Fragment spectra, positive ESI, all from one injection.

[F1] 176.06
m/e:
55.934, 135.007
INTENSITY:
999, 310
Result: Reads as inorganic or metal-containing ion. This scan alone may not settle the call. It comes off at 145 s.

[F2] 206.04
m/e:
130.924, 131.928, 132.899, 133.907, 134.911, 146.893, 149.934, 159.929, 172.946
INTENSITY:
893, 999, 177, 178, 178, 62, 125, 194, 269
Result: Reads as inorganic or metal-containing ion. It comes off at 146 s.

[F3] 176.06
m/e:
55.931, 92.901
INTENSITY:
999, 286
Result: Reads as inorganic or metal-containing ion. This scan alone may not settle the call. It comes off at 143 s.

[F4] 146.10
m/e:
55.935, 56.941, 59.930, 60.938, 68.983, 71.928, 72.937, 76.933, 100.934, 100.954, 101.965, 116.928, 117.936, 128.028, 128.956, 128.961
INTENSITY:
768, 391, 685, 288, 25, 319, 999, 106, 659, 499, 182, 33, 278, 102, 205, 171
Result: Reads as inorganic or metal-containing ion. It comes off at 137 s.

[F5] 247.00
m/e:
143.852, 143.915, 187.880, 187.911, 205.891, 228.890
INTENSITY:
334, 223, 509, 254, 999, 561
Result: Reads as inorganic or metal-containing ion. This scan alone may not settle the call. It comes off at 143 s.

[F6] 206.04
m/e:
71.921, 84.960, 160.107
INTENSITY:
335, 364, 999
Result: Reads as inorganic or metal-containing ion. This scan alone may not settle the call. It comes off at 141 s.

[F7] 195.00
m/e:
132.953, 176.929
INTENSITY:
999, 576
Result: Reads as inorganic or metal-containing ion. This scan alone may not settle the call. It comes off at 142 s.

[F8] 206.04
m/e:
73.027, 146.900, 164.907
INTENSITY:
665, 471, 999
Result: Reads as inorganic or metal-containing ion. This scan alone may not settle the call. It comes off at 138 s.

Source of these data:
Instrument: ABI Sciex 5600 TripleTOF
Run type: standard
Sample: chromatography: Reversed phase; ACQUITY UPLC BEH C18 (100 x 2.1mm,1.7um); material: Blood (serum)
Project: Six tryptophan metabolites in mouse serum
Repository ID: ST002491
